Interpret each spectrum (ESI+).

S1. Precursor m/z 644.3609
strong (>30%): 59.050 [C3H7O+] 83.086 [C6H11+] 105.034 [C7H5O+] 125.096 149.060 [C9H9O2+] 213.112 [C11H17O4+] 227.128 [C12H19O4+] 383.207 [C20H31O7+]
medium (5-30%): 55.055 [C4H7+] 79.055 [C6H7+] 81.070 [C6H9+] 93.070 [C7H9+] 95.049 [C6H7O+] 95.086 [C7H11+] 97.101 [C7H13+] 105.070 [C8H9+] 107.086 [C8H11+] 109.101 [C8H13+] 111.080 [C7H11O+] 121.101 123.081 [C8H11O+] 133.102 [C10H13+] 135.117 [C10H15+] 150.063 163.112 [C11H15O+] 175.097 [C8H15O4+] 189.112 [C9H17O4+] 401.217 [C20H33O8+]
What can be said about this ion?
Best ion formula, uncertain: C32H54NO12+. Confidence 0.56. Retention time: 347 s.

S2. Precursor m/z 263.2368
strong (>30%): 67.055 [C5H7+ (loss of C13H24O)] 81.070 [C6H9+ (loss of C12H22O)] 93.070 [C7H9+ (loss of C11H22O)] 95.086 [C7H11+ (loss of C11H20O)] 107.086 [C8H11+ (loss of C10H20O)] 109.101 [C8H13+ (loss of C10H18O)] 119.086 [C9H11+ (loss of C9H20O)] 121.101 133.101 [C10H13+ (loss of C8H18O)] 245.227 [C18H29+ (loss of H2O)] 263.237 [precursor]
medium (5-30%): 57.070 [C4H9+] 69.070 [C5H9+ (loss of C13H22O)] 71.086 [C5H11+ (loss of C13H20O)] 79.054 [C6H7+ (loss of C12H24O)] 83.086 [C6H11+ (loss of C12H20O)] 91.054 [C7H7+ (loss of C11H24O)] 95.050 [C6H7O+ (loss of C12H24)] 97.101 [C7H13+ (loss of C11H18O)] 105.070 [C8H9+ (loss of C10H22O)] 123.080 [C8H11O+ (loss of C10H20)] 123.117 [C9H15+ (loss of C9H16O)] 135.117 [C10H15+ (loss of C8H16O)] 137.096 [C9H13O+ (loss of C9H18)] 147.117 [C11H15+ (loss of C7H16O)] 149.133 [C11H17+ (loss of C7H14O)] 161.133 [C12H17+ (loss of C6H14O)] 175.149 [C13H19+ (loss of C5H12O)]
What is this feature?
Composition C18H31O+; not identified further. Confidence 1.00. Retention time: 344 s.

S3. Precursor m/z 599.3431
strong (>30%): 81.070 [C6H9+] 97.101 [C7H13+] 121.101 125.096 139.112 [C9H15O+] 189.112 [C9H17O4+] 203.128 [C10H19O4+] 227.128 [C12H19O4+]
medium (5-30%): 55.055 [C4H7+] 67.055 [C5H7+] 69.034 [C4H5O+] 69.070 [C5H9+] 79.055 [C6H7+] 83.049 [C5H7O+] 83.086 [C6H11+] 93.070 [C7H9+] 95.086 [C7H11+] 97.065 [C6H9O+] 107.086 [C8H11+] 109.101 [C8H13+] 135.081 [C9H11O+] 153.091 [C9H13O2+] 171.102 [C9H15O3+] 241.144 [C13H21O4+] 245.138 [C12H21O5+] 397.222 [C21H33O7+] 411.238 [C22H35O7+ (loss of C9H16O4)] 599.347 [precursor]
Identity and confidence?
Best ion formula, uncertain: C31H51O11+. Confidence 0.61. Retention time: 347 s.

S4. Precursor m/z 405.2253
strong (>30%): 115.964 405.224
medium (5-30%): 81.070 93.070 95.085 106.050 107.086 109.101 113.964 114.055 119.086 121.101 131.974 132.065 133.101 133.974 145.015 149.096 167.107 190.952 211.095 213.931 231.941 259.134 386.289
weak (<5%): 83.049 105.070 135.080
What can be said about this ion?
By mass alone: 149.096 C10H13O+, 135.080 C9H11O+, 133.101 C10H13+, 132.065 C5H10NO3+, 119.086 C9H11+, 114.055 C5H8NO2+, 109.101 C8H13+, 107.086 C8H11+, 106.050 C3H8NO3+, 105.070 C8H9+, 95.085 C7H11+, 93.070 C7H9+, 83.049 C5H7O+, 81.070 C6H9+. Retention time: 342 s.

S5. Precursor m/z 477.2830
strong (>30%): 93.070 [C7H9+] 95.086 [C7H11+] 107.086 [C8H11+] 109.101 [C8H13+] 119.086 [C9H11+] 477.284 [precursor]
medium (5-30%): 55.055 [C4H7+] 57.070 [C4H9+] 69.034 [C4H5O+] 69.070 [C5H9+] 71.086 [C5H11+] 81.070 [C6H9+] 83.086 [C6H11+] 97.101 [C7H13+] 99.044 [C5H7O2+] 109.065 [C7H9O+] 121.101 123.080 [C8H11O+] 125.060 [C7H9O2+] 125.096 133.101 [C10H13+] 135.081 [C9H11O+] 147.117 [C11H15+] 149.096 [C10H13O+] 153.091 [C9H13O2+] 161.096 [C11H13O+] 163.112 [C11H15O+] 165.091 [C10H13O2+]
What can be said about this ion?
Best ion formula, uncertain: C22H46KO8+. This ion alone may not settle the call. Confidence 0.52. Retention time: 342 s.

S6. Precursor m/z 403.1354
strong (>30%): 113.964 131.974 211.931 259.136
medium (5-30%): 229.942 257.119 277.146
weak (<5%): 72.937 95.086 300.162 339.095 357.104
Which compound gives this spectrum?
Reads as iron adduct ion (FeC16H31N2O4S+). Confidence 0.83. Retention time: 344 s.

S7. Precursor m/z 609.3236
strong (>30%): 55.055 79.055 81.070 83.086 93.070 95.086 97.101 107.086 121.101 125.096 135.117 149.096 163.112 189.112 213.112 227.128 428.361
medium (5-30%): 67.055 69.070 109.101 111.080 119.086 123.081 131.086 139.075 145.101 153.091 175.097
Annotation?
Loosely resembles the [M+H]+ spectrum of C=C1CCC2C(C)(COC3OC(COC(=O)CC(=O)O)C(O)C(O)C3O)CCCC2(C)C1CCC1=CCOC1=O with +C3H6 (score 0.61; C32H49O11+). Tentative formulas, best first: C30H50NaO11+ (score 0.26, explains 100%). By mass alone: 163.112 C11H15O+, 149.096 C10H13O+, 145.101 C11H13+, 135.117 C10H15+, 131.086 C10H11+, 123.081 C8H11O+, 119.086 C9H11+, 111.080 C7H11O+, 109.101 C8H13+, 107.086 C8H11+, 97.101 C7H13+, 95.086 C7H11+, 93.070 C7H9+, 83.086 C6H11+, 81.070 C6H9+, 79.055 C6H7+, 69.070 C5H9+, 67.055 C5H7+, 55.055 C4H7+. Retention time: 346 s.

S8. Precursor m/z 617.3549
strong (>30%): 83.086 [C6H11+] 97.101 [C7H13+] 107.086 [C8H11+] 121.101 125.096 139.112 [C9H15O+] 189.112 [C9H17O4+] 227.128 [C12H19O4+] 241.143 [C13H21O4+] 411.237 [C22H35O7+] 415.234 [C21H35O8+]
medium (5-30%): 55.055 [C4H7+] 67.055 [C5H7+] 69.070 [C5H9+] 81.070 [C6H9+] 93.070 [C7H9+] 95.086 [C7H11+] 109.065 [C7H9O+] 109.101 [C8H13+] 133.102 [C10H13+] 135.081 [C9H11O+] 149.061 [C9H9O2+] 149.097 [C10H13O+] 153.091 [C9H13O2+] 171.102 [C9H15O3+] 203.128 [C10H19O4+] 429.250 [C22H37O8+ (loss of C9H16O4)] 446.328
What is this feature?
Best ion formula, uncertain: C31H53O12+. Retention time: 347 s.

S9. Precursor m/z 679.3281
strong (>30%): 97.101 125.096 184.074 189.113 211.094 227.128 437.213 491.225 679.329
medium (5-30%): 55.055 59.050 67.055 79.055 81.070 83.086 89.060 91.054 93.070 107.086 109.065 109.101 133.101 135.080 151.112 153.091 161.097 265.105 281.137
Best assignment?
Tentative formulas, best first: C33H52NaO13+ (score 0.16, explains 100%). By mass alone: 151.112 C10H15O+, 135.080 C9H11O+, 133.101 C10H13+, 109.101 C8H13+, 109.065 C7H9O+, 107.086 C8H11+, 97.101 C7H13+, 93.070 C7H9+, 91.054 C7H7+, 89.060 C4H9O2+, 83.086 C6H11+, 81.070 C6H9+, 79.055 C6H7+, 67.055 C5H7+, 59.050 C3H7O+, 55.055 C4H7+. Often a marker: 89.060 (polyethylene glycol unit); isomers are possible. Retention time: 344 s.

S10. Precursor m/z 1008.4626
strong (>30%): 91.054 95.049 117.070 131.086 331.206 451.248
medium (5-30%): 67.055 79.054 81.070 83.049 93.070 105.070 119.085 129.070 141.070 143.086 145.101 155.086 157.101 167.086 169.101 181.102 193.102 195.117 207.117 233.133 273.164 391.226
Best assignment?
By mass alone: 169.101 C13H13+, 157.101 C12H13+, 155.086 C12H11+, 145.101 C11H13+, 143.086 C11H11+, 141.070 C11H9+, 131.086 C10H11+, 129.070 C10H9+, 119.085 C9H11+, 117.070 C9H9+, 105.070 C8H9+, 95.049 C6H7O+, 93.070 C7H9+, 91.054 C7H7+, 83.049 C5H7O+, 81.070 C6H9+, 79.054 C6H7+, 67.055 C5H7+. Often a marker: 91.054 (benzyl or tropylium); isomers are possible. Retention time: 343 s.

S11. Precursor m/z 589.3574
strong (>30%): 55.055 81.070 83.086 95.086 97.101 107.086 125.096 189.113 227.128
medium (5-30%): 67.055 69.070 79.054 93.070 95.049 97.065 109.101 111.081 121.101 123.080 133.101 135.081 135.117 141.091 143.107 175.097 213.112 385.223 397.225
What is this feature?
Tentative formulas, best first: C30H53O11+ (score 0.78, explains 100%). The first would be C30H52O11 as [M+H]+. If C30H53O11+: assigned ions: 385.223 C20H33O7+, 227.128 C12H19O4+, 213.112 C11H17O4+, 189.113 C9H17O4+, 175.097 C8H15O4+, 143.107 C8H15O2+, 141.091 C8H13O2+, 135.117 C10H15+, 135.081 C9H11O+, 133.101 C10H13+, 123.080 C8H11O+, 111.081 C7H11O+, 109.101 C8H13+, 107.086 C8H11+, 97.101 C7H13+, 97.065 C6H9O+, 95.086 C7H11+, 95.049 C6H7O+, 93.070 C7H9+, 83.086 C6H11+, 81.070 C6H9+, 79.054 C6H7+, 69.070 C5H9+, 67.055 C5H7+, 55.055 C4H7+. Retention time: 343 s.

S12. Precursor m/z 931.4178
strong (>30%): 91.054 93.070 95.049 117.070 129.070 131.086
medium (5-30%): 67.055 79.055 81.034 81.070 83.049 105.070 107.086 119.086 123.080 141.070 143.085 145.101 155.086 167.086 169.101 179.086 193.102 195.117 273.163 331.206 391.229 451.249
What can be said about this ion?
By mass alone: 169.101 C13H13+, 155.086 C12H11+, 145.101 C11H13+, 143.085 C11H11+, 141.070 C11H9+, 131.086 C10H11+, 129.070 C10H9+, 123.080 C8H11O+, 119.086 C9H11+, 117.070 C9H9+, 107.086 C8H11+, 105.070 C8H9+, 95.049 C6H7O+, 93.070 C7H9+, 91.054 C7H7+, 83.049 C5H7O+, 81.070 C6H9+, 81.034 C5H5O+, 79.055 C6H7+, 67.055 C5H7+. Often a marker: 91.054 (benzyl or tropylium); isomers are possible. Retention time: 345 s.

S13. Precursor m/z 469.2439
strong (>30%): 55.055 [C4H7+] 83.086 [C6H11+] 97.101 [C7H13+] 107.086 [C8H11+] 125.096 133.101 [C10H13+] 161.096 [C11H13O+] 189.112 [C9H17O4+] 227.128 [C12H19O4+] 469.243 [precursor]
medium (5-30%): 67.055 [C5H7+] 69.070 [C5H9+] 79.054 [C6H7+] 81.070 [C6H9+] 91.054 [C7H7+] 93.070 [C7H9+] 95.086 [C7H11+] 99.008 [C4H3O3+] 105.070 [C8H9+] 109.101 [C8H13+] 119.086 [C9H11+] 121.101 135.081 [C9H11O+] 151.112 [C10H15O+] 163.075 [C10H11O2+] 179.107 [C11H15O2+] 189.092 [C12H13O2+] 225.112 [C12H17O4+]
What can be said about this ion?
Best ion formula, uncertain: C24H37O9+. Confidence 0.57. Retention time: 344 s.

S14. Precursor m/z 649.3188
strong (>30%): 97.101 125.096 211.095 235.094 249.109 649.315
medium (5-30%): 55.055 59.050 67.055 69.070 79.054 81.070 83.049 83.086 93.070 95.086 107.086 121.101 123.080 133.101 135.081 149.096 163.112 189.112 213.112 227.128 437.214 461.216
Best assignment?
Tentative formulas, best first: C32H50NaO12+ (score 0.29, explains 100%). By mass alone: 163.112 C11H15O+, 149.096 C10H13O+, 135.081 C9H11O+, 133.101 C10H13+, 123.080 C8H11O+, 107.086 C8H11+, 97.101 C7H13+, 95.086 C7H11+, 93.070 C7H9+, 83.086 C6H11+, 83.049 C5H7O+, 81.070 C6H9+, 79.054 C6H7+, 69.070 C5H9+, 67.055 C5H7+, 59.050 C3H7O+, 55.055 C4H7+. Retention time: 345 s.

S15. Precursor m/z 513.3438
strong (>30%): 67.055 [C5H7+] 81.070 [C6H9+] 83.086 [C6H11+] 95.086 [C7H11+] 97.101 [C7H13+] 107.086 [C8H11+] 109.101 [C8H13+] 121.101 125.096 189.112 [C9H17O4+] 227.128 [C12H19O4+] 245.138 [C12H21O5+] 251.201 [C16H27O2+]
medium (5-30%): 55.055 [C4H7+] 69.070 [C5H9+] 71.049 [C4H7O+] 79.054 [C6H7+] 93.070 [C7H9+] 99.044 [C5H7O2+] 99.081 [C6H11O+] 119.086 [C9H11+] 123.117 [C9H15+] 133.101 [C10H13+] 135.117 [C10H15+] 145.102 [C11H13+] 147.117 [C11H15+] 149.096 [C10H13O+] 325.239 [C19H33O4+ (loss of C9H16O4)]
What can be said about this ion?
Best ion formula, uncertain: C28H49O8+. Confidence 0.76. Retention time: 342 s.

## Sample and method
Instrument: Q Exactive
Sample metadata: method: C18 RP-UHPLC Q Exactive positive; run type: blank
Dataset: Mass Spectrometric Assessment of Swabs Used for Sample Collection
Keywords: Swab, metabolomics, GNPS, feces
Repository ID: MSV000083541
